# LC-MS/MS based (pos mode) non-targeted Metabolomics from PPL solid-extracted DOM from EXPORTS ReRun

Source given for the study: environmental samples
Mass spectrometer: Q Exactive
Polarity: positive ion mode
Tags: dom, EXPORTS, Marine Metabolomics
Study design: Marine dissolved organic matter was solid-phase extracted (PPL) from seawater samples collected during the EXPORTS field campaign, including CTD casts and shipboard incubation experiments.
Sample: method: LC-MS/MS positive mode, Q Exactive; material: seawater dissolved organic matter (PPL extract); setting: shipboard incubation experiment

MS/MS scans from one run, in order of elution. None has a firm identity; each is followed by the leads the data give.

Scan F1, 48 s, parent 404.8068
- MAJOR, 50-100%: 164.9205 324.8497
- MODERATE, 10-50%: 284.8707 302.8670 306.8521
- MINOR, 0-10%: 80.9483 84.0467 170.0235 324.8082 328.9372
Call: Likely inorganic or metal-containing ion.

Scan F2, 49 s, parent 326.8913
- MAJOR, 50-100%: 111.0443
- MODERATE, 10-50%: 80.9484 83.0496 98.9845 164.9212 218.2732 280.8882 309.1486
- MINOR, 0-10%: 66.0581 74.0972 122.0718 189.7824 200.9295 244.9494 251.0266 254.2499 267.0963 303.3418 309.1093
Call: Likely inorganic or metal-containing ion. This scan alone may not settle the call.

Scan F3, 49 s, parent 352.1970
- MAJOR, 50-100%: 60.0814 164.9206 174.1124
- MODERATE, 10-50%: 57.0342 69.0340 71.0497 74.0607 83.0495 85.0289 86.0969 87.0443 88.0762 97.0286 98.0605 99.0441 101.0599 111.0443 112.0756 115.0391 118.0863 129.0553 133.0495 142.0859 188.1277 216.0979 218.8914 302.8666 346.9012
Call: Low-mass fragments fit 174.1124 C8H16NO3+, 133.0495 C5H9O4+, 129.0553 C6H9O3+, 118.0863 C5H12NO2+, 115.0391 C5H7O3+, 112.0756 C6H10NO+, 111.0443 C6H7O2+, 101.0599 C5H9O2+, 99.0441 C5H7O2+, 98.0605 C5H8NO+, 97.0286 C5H5O2+, 88.0762 C4H10NO+, 87.0443 C4H7O2+, 86.0969 C5H12N+, 85.0289 C4H5O2+, 83.0495 C5H7O+, 74.0607 C3H8NO+, 71.0497 C4H7O+, 69.0340 C4H5O+.

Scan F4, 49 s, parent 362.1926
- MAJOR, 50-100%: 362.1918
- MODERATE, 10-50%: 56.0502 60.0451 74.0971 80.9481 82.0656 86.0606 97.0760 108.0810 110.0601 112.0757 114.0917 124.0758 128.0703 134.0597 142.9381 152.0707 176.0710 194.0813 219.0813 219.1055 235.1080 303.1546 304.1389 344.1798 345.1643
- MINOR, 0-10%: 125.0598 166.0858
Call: C15H28N3O7+; most likely C15H27N3O7 as [M+H]+. No structure assigned.
Peak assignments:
- 56.0502 C3H6N+
- 60.0451 C2H6NO+
- 74.0971 C4H12N+
- 82.0656 C5H8N+
- 86.0606 C4H8NO+
- 97.0760 C5H9N2+
- 108.0810 C7H10N+
- 110.0601 C6H8NO+
- 112.0757 C6H10NO+
- 114.0917 C6H12NO+
- 124.0758 C7H10NO+
- 125.0598 C7H9O2+
- 128.0703 C6H10NO2+
- 134.0597 C8H8NO+
- 152.0707 C8H10NO2+
- 166.0858 C9H12NO2+ (C6H16N2O5 lost)
- 176.0710 C10H10NO2+ (C5H18N2O5 lost)
- 194.0813 C10H12NO3+ (C5H16N2O4 lost)
- 235.1080 C12H15N2O3+ (C3H13NO4 lost)
- 304.1389 C13H22NO7+ (C2H6N2 lost)
- 362.1918 C15H28N3O7+ (precursor)

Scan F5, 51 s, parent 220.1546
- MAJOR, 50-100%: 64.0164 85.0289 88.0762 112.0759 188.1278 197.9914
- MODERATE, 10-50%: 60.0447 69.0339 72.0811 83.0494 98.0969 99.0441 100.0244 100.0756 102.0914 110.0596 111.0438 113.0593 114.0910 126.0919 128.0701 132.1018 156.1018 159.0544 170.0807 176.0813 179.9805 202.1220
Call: C10H22NO4+; most likely C10H21NO4 as [M+H]+. No structure assigned.
Peak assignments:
- 60.0447 C2H6NO+ (C8H16O3 lost)
- 69.0339 C4H5O+ (C6H17NO3 lost)
- 72.0811 C4H10N+ (C6H12O4 lost)
- 83.0494 C5H7O+ (C5H15NO3 lost)
- 85.0289 C4H5O2+ (C6H17NO2 lost)
- 88.0762 C4H10NO+ (C6H12O3 lost)
- 98.0969 C6H12N+ (C4H10O4 lost)
- 99.0441 C5H7O2+ (C5H15NO2 lost)
- 100.0756 C5H10NO+ (C5H12O3 lost)
- 102.0914 C5H12NO+ (C5H10O3 lost)
- 110.0596 C6H8NO+ (C4H14O3 lost)
- 111.0438 C6H7O2+ (C4H15NO2 lost)
- 112.0759 C6H10NO+ (C4H12O3 lost)
- 113.0593 C6H9O2+ (C4H13NO2 lost)
- 114.0910 C6H12NO+ (C4H10O3 lost)
- 126.0919 C7H12NO+ (C3H10O3 lost)
- 132.1018 C6H14NO2+ (C4H8O2 lost)
- 156.1018 C8H14NO2+ (C2H8O2 lost)
- 188.1278 C9H18NO3+ (CH4O lost)

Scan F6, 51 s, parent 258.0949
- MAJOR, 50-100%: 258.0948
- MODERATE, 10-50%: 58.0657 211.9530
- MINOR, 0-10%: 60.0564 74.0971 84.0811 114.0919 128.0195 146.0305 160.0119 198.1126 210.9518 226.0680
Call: Ion formula C9H17NNaO6+; adduct and structure open. Another ion of the same compound would help confirm this.

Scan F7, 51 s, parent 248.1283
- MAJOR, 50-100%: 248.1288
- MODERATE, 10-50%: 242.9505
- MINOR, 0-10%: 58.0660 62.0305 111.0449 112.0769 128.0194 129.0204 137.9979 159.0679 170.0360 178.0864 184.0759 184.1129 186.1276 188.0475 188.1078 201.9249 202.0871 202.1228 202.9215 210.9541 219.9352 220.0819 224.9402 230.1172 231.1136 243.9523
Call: Best ion formula, uncertain: C14H18NO3+. Another ion of the same compound would help confirm this.

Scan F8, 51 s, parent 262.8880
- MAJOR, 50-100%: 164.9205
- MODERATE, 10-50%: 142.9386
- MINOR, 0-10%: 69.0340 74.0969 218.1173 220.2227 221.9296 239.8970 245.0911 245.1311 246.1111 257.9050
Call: Likely inorganic or metal-containing ion.

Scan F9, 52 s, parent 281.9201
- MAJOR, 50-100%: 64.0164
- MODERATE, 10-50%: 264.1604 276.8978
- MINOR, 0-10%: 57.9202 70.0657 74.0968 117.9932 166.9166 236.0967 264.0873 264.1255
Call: Low-mass fragments fit 74.0968 C4H12N+, 70.0657 C4H8N+.

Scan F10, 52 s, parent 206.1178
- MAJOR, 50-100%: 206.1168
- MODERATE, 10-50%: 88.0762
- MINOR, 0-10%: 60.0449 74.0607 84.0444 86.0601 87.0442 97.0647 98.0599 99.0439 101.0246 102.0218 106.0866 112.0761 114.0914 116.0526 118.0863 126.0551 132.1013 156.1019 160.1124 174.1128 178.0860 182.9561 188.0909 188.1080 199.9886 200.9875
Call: Best ion formula, uncertain: C12H16NO2+.
Peak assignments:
- 60.0449 C2H6NO+ (C10H10O lost)
- 74.0607 C3H8NO+ (C9H8O lost)
- 84.0444 C4H6NO+ (C8H10O lost)
- 86.0601 C4H8NO+ (C8H8O lost)
- 87.0442 C4H7O2+ (C8H9N lost)
- 88.0762 C4H10NO+ (C8H6O lost)
- 97.0647 C6H9O+ (C6H7NO lost)
- 98.0599 C5H8NO+ (C7H8O lost)
- 99.0439 C5H7O2+ (C7H9N lost)
- 106.0866 C4H12NO2+ (C8H4 lost)
- 112.0761 C6H10NO+ (C6H6O lost)
- 114.0914 C6H12NO+ (C6H4O lost)
- 118.0863 C5H12NO2+ (C7H4 lost)
- 126.0551 C6H8NO2+ (C6H8 lost)
- 156.1019 C8H14NO2+ (C4H2 lost)
- 160.1124 C11H14N+ (CH2O2 lost)
- 178.0860 C10H12NO2+ (C2H4 lost)
- 188.1080 C12H14NO+ (H2O lost)
- 206.1168 C12H16NO2+ (precursor)

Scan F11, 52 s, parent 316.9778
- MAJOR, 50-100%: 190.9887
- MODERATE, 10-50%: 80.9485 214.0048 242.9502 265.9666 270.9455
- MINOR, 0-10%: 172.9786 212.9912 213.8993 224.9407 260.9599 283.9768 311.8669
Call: Likely inorganic or metal-containing ion.

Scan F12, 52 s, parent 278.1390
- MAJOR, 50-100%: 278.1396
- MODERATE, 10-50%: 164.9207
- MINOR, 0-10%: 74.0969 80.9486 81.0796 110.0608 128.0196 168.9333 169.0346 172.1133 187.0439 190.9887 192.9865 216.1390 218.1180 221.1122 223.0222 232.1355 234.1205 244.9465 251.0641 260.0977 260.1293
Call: Best ion formula, uncertain: C15H20NO4+.

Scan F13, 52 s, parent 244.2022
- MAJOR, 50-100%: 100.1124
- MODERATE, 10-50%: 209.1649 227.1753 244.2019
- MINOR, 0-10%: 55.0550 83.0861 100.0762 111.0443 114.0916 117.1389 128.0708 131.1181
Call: Tentatively N'-(6-aminohexyl)hexanediamide, NCCCCCCNC(=O)CCCCC(N)=O (C12H25N3O2, [M+H]+).
Structure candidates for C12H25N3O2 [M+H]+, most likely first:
- N'-(6-aminohexyl)hexanediamide, NCCCCCCNC(=O)CCCCC(N)=O (52%)
- something else (48%)
Peak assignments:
- 83.0861 C6H11+ (C6H15N3O2 lost)
- 100.0762 C5H10NO+ (C7H16N2O lost)
- 100.1124 C6H14N+ (C6H12N2O2 lost)
- 114.0916 C6H12NO+ (C6H14N2O lost)
- 117.1389 C6H17N2+ (C6H9NO2 lost)
- 128.0708 C6H10NO2+ (C6H16N2 lost)
- 209.1649 C12H21N2O+ (H2O + NH3 lost)
- 227.1753 C12H23N2O2+ (NH3 lost)
- 244.2019 C12H26N3O2+ (precursor)

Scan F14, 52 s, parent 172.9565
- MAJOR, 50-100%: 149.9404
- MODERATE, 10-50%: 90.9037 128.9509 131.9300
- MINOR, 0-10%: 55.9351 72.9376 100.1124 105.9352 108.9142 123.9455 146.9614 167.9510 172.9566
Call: Likely inorganic or metal-containing ion.

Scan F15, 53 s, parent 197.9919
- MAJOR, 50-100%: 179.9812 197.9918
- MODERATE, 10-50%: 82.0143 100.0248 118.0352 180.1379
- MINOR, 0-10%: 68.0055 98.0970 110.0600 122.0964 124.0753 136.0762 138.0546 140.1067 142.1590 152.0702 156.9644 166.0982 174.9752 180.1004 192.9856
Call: Mass differences fit H2O to 179.9812, SO3 to 118.0352.

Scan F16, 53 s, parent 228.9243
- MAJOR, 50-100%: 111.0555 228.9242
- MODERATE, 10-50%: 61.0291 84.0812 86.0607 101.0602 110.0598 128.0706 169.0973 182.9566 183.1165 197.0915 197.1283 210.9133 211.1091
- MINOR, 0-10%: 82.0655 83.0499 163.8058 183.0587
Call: Mass differences fit H2O to 210.9133.

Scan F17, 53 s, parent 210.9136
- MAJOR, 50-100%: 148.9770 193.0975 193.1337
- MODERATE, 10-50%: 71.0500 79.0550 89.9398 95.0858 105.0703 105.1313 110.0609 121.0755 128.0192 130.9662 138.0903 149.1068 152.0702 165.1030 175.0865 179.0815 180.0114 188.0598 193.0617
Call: Unassigned.

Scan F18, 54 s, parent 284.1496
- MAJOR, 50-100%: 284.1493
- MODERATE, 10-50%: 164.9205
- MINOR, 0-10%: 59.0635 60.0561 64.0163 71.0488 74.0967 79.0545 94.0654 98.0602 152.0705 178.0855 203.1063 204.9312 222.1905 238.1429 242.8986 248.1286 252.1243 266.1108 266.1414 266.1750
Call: Best ion formula, uncertain: C14H22NO5+. Another ion of the same compound would help confirm this.

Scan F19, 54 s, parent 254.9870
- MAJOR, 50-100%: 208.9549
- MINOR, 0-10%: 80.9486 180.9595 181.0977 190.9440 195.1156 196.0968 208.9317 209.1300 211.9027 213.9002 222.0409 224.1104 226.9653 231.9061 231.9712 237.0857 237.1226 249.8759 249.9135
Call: Likely inorganic or metal-containing ion.
